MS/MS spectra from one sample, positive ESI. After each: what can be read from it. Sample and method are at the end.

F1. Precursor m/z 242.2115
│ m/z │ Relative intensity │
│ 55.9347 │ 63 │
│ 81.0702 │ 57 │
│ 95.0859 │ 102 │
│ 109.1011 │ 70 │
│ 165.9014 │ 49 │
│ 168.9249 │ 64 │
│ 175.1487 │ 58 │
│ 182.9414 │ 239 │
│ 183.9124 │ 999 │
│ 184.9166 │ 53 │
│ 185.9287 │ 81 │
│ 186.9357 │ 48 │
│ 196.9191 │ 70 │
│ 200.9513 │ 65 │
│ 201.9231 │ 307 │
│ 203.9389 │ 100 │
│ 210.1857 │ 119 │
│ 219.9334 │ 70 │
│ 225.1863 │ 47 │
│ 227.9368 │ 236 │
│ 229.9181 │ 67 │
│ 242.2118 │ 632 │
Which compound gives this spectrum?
Tentative composition C14H28NO2+. The call may need more than this one scan. Much of the strong signal is not assigned to this ion. The spectrum may be mixed. Retention time: 725 s. CE 32.

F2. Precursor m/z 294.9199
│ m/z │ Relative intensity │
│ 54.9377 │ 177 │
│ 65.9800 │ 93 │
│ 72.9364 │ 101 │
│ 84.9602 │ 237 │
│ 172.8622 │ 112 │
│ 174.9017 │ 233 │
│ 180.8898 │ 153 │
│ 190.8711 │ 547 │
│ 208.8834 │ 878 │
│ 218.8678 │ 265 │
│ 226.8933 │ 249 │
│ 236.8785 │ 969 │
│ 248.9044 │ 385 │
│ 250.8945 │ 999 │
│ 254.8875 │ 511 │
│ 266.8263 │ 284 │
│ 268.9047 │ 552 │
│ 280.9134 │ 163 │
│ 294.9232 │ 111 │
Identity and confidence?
Reads as inorganic or metal-containing ion. The spectrum may be mixed. Retention time: 724 s. CE 32.

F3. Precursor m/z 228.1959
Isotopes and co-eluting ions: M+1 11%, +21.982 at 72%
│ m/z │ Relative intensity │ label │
│ 55.0544 │ 139 │ C4H7+ │
│ 67.0545 │ 234 │ C5H7+ │
│ 69.0700 │ 139 │ C5H9+ │
│ 81.0699 │ 349 │ C6H9+ │
│ 83.0856 │ 349 │ C6H11+ │
│ 95.0856 │ 886 │ C7H11+ │
│ 97.1016 │ 253 │ C7H13+ │
│ 109.1013 │ 632 │ C8H13+ │
│ 111.0814 │ 115 │ C7H11O+ │
│ 119.0853 │ 149 │ C9H11+ │
│ 133.1013 │ 206 │ C10H13+ (loss of C3H13NO2) │
│ 151.1477 │ 140 │ C11H19+ (loss of C2H7NO2) │
│ 167.9170 │ 115 │  │
│ 168.9250 │ 999 │  │
│ 175.1480 │ 881 │ C13H19+ (loss of 2 H2O + NH3) │
│ 183.9138 │ 117 │  │
│ 185.9280 │ 595 │  │
│ 186.9357 │ 508 │  │
│ 193.1588 │ 449 │ C13H21O+ (loss of H2O + NH3) │
│ 203.9386 │ 938 │  │
│ 211.1706 │ 173 │  │
│ 213.9598 │ 215 │  │
What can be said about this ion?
Composition C13H26NO2+; not identified further. Retention time: 725 s. CE 32.

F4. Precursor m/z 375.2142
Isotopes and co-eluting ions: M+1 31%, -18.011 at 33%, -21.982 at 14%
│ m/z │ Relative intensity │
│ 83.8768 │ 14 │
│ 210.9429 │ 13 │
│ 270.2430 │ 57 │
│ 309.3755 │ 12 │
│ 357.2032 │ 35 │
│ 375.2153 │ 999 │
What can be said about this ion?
Ion C20H32NaO5+, likely [M+Na]+ of C20H32O5; structure open. Retention time: 726 s. CE 32.

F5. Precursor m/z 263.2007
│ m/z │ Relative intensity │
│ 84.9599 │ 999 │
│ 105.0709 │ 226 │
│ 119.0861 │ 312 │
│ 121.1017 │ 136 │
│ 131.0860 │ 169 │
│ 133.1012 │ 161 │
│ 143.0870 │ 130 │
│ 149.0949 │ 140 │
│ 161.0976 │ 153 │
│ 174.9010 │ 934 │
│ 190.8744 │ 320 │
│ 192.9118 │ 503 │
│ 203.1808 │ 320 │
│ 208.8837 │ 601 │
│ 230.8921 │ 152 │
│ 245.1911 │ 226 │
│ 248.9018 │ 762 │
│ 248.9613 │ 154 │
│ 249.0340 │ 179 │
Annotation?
Composition C17H27O2+; not identified further. This scan alone may not settle the call. Much of the strong signal is not assigned to this ion. The spectrum may be mixed. Retention time: 726 s. CE 32.

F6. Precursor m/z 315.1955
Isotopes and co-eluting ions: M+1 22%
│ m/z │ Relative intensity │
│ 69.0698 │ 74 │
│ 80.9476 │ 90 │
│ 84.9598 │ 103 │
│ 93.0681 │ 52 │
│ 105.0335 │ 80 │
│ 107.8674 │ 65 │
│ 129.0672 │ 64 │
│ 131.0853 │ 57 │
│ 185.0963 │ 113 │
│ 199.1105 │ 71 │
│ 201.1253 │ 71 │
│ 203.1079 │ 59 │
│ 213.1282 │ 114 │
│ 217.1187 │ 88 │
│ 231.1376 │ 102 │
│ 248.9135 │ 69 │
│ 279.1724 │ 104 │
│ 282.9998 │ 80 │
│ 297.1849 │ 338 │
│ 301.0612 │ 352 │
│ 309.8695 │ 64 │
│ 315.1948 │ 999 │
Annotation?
Composition C20H27O3+; not identified further. This scan alone may not settle the call. Retention time: 726 s. CE 32.

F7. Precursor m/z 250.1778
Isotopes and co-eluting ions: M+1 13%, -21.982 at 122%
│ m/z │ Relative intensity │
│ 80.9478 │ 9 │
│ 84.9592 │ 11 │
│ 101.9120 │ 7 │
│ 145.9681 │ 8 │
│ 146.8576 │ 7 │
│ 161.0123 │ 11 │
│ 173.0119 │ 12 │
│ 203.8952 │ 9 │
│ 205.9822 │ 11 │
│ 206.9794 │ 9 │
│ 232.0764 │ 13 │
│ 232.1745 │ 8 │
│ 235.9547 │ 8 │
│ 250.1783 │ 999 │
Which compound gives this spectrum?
Composition C13H25NNaO2+; not identified further. This ion alone may not settle the call. Retention time: 726 s. CE 32.

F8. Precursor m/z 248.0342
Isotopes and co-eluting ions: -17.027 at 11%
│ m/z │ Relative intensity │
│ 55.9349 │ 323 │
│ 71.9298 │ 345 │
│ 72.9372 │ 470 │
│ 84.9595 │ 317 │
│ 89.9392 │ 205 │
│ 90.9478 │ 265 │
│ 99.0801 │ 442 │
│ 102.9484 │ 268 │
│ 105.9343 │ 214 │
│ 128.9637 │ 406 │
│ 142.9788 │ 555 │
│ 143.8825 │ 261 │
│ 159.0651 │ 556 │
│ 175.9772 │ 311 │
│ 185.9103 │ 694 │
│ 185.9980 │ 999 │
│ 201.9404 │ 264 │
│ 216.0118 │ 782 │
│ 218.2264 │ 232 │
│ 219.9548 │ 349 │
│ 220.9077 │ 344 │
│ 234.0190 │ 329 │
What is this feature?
Reads as inorganic or metal-containing ion. Retention time: 727 s. CE 32.

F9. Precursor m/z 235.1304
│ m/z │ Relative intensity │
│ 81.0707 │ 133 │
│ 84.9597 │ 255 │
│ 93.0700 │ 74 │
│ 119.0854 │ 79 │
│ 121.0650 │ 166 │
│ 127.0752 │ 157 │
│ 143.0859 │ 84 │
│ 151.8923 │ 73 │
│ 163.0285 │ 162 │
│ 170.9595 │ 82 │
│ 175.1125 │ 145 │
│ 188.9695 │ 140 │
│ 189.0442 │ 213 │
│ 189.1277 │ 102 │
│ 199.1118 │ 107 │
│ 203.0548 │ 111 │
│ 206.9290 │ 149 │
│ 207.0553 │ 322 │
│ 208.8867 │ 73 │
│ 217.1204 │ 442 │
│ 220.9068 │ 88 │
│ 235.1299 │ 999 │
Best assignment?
Tentative composition C12H20NaO3+. The call may need more than this one scan. The spectrum may be mixed. Retention time: 726 s. CE 32.

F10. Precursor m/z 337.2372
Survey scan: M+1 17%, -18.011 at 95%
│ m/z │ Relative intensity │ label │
│ 67.0544 │ 265 │ C5H7+ │
│ 81.0700 │ 335 │ C6H9+ │
│ 91.0543 │ 147 │ C7H7+ │
│ 93.0703 │ 339 │ C7H9+ │
│ 95.0857 │ 235 │ C7H11+ │
│ 105.0700 │ 204 │ C8H9+ │
│ 107.0860 │ 184 │ C8H11+ │
│ 109.1016 │ 147 │ C8H13+ │
│ 111.0807 │ 158 │ C7H11O+ │
│ 121.1013 │ 152 │ C9H13+ │
│ 131.0863 │ 184 │ C10H11+ │
│ 147.1170 │ 238 │ C11H15+ │
│ 157.1011 │ 150 │ C12H13+ │
│ 159.1180 │ 159 │  │
│ 173.1316 │ 171 │  │
│ 218.8675 │ 262 │  │
│ 273.2220 │ 259 │ C19H29O+ (loss of CH2O2 + H2O) │
│ 283.2062 │ 182 │ C20H27O+ (loss of 3 H2O) │
│ 289.2162 │ 639 │ C19H29O2+ (loss of CH4O2) │
│ 291.2312 │ 276 │ C19H31O2+ (loss of CH2O2) │
│ 301.2155 │ 999 │  │
│ 319.2269 │ 936 │ C20H31O3+ (loss of H2O) │
What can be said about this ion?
Composition C20H33O4+; not identified further. Retention time: 727 s. CE 32.

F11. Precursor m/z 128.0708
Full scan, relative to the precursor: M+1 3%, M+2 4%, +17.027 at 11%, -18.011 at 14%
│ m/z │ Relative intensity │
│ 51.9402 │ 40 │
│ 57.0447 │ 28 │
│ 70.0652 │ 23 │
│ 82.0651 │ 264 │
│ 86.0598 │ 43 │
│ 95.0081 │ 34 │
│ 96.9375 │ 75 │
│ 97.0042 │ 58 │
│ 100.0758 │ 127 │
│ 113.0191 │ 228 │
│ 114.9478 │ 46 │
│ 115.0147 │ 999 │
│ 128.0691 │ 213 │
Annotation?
Composition C6H10NO2+; not identified further. This scan alone may not settle the call. Much of the strong signal is not assigned to this ion. Retention time: 724 s. CE 32.

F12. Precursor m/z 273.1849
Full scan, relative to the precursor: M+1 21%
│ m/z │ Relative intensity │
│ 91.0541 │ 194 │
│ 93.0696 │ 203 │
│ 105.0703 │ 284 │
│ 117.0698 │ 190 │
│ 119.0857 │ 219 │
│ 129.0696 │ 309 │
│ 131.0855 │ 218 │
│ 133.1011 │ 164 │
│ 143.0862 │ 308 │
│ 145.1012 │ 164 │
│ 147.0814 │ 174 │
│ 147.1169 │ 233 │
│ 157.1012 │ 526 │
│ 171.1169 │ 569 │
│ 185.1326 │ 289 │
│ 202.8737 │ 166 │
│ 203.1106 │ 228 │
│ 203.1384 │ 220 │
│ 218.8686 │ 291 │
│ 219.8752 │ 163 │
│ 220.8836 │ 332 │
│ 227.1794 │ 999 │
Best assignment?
Ranked ion formulas (unconfirmed): C18H25O2+ 0.88. Assuming C18H25O2+: main product ions: 227.1794 C17H23+, 185.1326 C14H17+, 171.1169 C13H15+, 157.1012 C12H13+, 147.1169 C11H15+, 147.0814 C10H11O+, 145.1012 C11H13+, 143.0862 C11H11+, 133.1011 C10H13+, 131.0855 C10H11+, 129.0696 C10H9+, 119.0857 C9H11+, 117.0698 C9H9+, 105.0703 C8H9+, 93.0696 C7H9+, 91.0541 C7H7+. Losses from the precursor: CH2O2 to 227.1794. Retention time: 728 s. CE 32.

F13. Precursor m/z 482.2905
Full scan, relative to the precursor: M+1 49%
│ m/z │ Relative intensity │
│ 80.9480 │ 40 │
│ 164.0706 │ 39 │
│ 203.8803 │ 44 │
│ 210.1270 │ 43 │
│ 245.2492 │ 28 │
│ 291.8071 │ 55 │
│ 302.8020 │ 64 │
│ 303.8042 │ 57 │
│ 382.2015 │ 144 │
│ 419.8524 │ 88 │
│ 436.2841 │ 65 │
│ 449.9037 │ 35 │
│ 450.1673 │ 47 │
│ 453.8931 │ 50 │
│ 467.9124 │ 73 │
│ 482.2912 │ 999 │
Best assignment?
Composition C29H40NO5+; not identified further. This scan alone may not settle the call. Retention time: 727 s. CE 32.

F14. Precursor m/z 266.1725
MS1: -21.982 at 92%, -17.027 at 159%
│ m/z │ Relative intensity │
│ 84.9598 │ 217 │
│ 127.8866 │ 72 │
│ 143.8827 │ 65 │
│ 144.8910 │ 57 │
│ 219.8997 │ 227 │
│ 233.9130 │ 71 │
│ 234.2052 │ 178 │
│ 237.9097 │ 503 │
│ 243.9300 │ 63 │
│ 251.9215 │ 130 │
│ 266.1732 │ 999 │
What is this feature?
Reads as inorganic or metal-containing ion. Retention time: 727 s. CE 32.

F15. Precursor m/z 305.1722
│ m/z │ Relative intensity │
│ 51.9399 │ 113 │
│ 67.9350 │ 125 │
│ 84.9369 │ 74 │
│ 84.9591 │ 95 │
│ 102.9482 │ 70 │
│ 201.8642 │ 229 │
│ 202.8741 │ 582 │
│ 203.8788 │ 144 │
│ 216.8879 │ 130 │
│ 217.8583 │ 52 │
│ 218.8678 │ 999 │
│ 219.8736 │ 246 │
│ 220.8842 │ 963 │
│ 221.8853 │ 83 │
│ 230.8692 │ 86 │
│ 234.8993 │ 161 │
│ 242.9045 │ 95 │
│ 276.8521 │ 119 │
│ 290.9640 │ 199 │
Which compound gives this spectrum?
Tentative composition C16H26NaO4+. This ion alone may not settle the call. Much of the strong signal is not assigned to this ion. The spectrum may be mixed. Retention time: 726 s. CE 32.

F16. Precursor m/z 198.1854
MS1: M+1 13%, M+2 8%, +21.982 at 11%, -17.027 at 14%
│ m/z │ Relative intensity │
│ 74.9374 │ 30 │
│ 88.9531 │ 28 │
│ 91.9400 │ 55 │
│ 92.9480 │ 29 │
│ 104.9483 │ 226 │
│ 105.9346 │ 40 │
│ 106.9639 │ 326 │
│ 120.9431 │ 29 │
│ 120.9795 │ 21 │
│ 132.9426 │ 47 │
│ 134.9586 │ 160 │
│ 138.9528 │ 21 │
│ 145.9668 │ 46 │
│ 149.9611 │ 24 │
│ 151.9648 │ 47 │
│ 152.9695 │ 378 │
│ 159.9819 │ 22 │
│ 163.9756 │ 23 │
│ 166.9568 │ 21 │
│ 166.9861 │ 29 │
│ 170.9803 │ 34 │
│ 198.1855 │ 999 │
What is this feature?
Reads as inorganic or metal-containing ion. Retention time: 725 s. CE 32.

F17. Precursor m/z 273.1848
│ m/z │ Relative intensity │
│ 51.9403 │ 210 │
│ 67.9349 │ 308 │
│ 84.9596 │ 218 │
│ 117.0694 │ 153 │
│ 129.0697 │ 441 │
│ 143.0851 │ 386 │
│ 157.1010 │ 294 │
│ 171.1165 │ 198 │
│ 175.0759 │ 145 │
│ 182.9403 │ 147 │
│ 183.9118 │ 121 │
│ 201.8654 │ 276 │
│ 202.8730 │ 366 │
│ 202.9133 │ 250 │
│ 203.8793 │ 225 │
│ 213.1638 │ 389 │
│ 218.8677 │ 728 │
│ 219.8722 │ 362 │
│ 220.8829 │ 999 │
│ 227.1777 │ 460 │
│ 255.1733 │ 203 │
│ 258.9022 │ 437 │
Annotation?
Losses from the precursor: C2H4O2 to 213.1638. By mass alone: 171.1165 C13H15+, 157.1010 C12H13+, 129.0697 C10H9+. The spectrum may be mixed. Retention time: 724 s. CE 32.

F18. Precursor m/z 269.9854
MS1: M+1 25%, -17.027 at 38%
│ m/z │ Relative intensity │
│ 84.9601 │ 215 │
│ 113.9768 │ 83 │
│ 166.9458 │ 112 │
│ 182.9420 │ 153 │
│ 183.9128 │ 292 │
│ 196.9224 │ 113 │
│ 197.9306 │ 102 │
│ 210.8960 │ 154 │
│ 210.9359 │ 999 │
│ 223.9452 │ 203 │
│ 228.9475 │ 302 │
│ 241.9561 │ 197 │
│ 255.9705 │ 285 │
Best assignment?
Reads as inorganic or metal-containing ion. Retention time: 724 s. CE 32.

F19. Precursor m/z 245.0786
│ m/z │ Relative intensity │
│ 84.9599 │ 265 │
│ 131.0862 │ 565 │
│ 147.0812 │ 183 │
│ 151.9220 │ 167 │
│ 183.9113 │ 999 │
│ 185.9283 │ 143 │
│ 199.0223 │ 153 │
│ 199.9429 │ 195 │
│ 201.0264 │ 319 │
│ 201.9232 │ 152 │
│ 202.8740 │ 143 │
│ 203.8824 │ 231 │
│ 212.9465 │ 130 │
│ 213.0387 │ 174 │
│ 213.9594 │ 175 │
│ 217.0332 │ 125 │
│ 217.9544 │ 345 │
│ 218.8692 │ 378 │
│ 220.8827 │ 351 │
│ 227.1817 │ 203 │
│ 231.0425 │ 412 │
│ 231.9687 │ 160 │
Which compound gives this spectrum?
Not annotated. The spectrum may be mixed. Retention time: 724 s. CE 32.

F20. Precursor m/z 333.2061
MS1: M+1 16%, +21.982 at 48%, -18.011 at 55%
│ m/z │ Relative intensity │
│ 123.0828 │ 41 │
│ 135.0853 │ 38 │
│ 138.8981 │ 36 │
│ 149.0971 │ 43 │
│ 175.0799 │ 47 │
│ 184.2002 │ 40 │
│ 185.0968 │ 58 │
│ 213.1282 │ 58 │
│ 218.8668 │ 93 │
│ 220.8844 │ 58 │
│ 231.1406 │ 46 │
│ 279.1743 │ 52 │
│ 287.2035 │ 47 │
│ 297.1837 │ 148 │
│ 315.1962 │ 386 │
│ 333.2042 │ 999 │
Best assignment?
Losses from the precursor: H2O to 315.1962, 3 H2O to 279.1743. Retention time: 726 s. CE 32.

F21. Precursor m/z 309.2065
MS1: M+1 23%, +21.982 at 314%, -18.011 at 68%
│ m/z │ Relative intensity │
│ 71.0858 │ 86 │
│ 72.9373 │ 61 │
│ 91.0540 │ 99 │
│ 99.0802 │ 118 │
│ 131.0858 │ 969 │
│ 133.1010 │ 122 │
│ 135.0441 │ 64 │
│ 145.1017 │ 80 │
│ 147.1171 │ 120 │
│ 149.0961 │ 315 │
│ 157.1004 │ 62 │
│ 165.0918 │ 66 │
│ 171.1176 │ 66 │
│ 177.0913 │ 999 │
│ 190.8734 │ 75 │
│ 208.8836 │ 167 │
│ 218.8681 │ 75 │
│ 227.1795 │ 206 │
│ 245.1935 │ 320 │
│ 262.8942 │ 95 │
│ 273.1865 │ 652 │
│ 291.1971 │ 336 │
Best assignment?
Losses from the precursor: H2O to 291.1971, 2 H2O to 273.1865. By mass alone: 149.0961 C10H13O+, 147.1171 C11H15+, 145.1017 C11H13+, 133.1010 C10H13+, 131.0858 C10H11+, 99.0802 C6H11O+, 91.0540 C7H7+, 71.0858 C5H11+. Retention time: 725 s. CE 32.

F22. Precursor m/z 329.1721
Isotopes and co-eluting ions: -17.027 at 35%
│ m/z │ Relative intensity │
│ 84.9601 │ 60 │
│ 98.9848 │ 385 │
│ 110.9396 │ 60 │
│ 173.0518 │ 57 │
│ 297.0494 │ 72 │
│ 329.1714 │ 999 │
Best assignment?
Tentative composition C18H26NaO4+. This scan alone may not settle the call. Retention time: 727 s. CE 32.

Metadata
Organism: Homo sapiens
Mass spectrometer: Thermo Q Exactive HF-X Orbitrap
This injection: birth outcome: Not-live birth; clinical group: low semen quality; material: seminal plasma; chromatography: Reversed phase; Acquity UPLC HSS T3 C18 (100 x 2.1mm, 1.8um); seminal quality: LSQ
Study: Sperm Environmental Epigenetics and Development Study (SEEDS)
